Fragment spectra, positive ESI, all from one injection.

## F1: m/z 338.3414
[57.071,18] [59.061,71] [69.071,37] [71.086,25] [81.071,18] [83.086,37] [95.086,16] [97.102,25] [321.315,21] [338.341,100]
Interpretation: Ion C22H44NO+, likely [M+H]+ of C22H43NO; structure open. Estimated probability 0.80. Observed at 322 s.

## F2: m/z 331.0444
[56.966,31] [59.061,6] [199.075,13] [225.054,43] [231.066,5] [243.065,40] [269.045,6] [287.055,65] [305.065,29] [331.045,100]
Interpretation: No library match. No formula scored well. Losses from the precursor: CO2 to 287.055. Small ions: 59.061 C2H7N2+. Observed at 324 s.

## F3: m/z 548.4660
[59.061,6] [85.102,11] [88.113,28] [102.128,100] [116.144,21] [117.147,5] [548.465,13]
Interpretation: Ion formula probably C32H63NNaO4+. Another ion of the same compound would help confirm this. Estimated probability 0.88. Observed at 324 s.

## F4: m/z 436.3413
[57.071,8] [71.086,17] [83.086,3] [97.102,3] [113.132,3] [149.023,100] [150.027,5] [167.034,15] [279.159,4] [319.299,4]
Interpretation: Ion C26H46NO4+, likely [M+NH4]+ of C26H42O4; structure open. Estimated probability 0.91. Observed at 324 s.
Possible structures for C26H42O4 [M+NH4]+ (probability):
  Dinonyl phthalate, CCCCCCCCCOC(=O)c1ccccc1C(=O)OCCCCCCCCC 0.11
  Octyl decyl phthalate, CCCCCCCCCCOC(=O)c1ccccc1C(=O)OCCCCCCCC 0.05
  1-O-heptyl 2-O-undecyl benzene-1,2-dicarboxylate, CCCCCCCCCCCOC(=O)c1ccccc1C(=O)OCCCCCCC 0.04
  bis(2-ethylheptyl) benzene-1,2-dicarboxylate, CCCCCC(CC)COC(=O)c1ccccc1C(=O)OCC(CC)CCCCC 0.03
  none of these 0.77

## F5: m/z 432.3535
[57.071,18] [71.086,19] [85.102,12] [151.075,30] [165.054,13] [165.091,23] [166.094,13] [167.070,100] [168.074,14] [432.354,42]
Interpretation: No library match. No formula scored well. Small ions: 85.102 C6H13+, 71.086 C5H11+, 57.071 C4H9+. Observed at 325 s.

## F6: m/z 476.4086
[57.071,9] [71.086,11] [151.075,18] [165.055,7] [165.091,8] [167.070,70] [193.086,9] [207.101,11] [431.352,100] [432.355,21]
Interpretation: Ion formula probably C30H54NO3+. This spectrum alone may not be enough to confirm it. Estimated probability 0.57. Observed at 325 s.

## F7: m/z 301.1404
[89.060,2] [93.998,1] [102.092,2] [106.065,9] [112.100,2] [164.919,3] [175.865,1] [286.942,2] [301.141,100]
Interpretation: Ion formula probably C16H22NaO4+. May be an in-source fragment. Observed at 328 s.

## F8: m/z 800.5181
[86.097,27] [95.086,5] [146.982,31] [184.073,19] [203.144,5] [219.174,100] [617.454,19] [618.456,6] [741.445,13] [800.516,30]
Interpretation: Ion C44H76NNaO8P+, likely [M+Na]+ of C44H76NO8P; structure open. Estimated probability 0.76. Observed at 328 s.

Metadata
Organism or sample type: Homo sapiens
Preparation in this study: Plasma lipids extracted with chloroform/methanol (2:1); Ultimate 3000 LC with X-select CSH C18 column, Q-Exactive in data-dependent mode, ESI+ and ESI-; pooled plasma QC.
Material: plasma
Extract: chloroform/methanol (2:1)
Dataset: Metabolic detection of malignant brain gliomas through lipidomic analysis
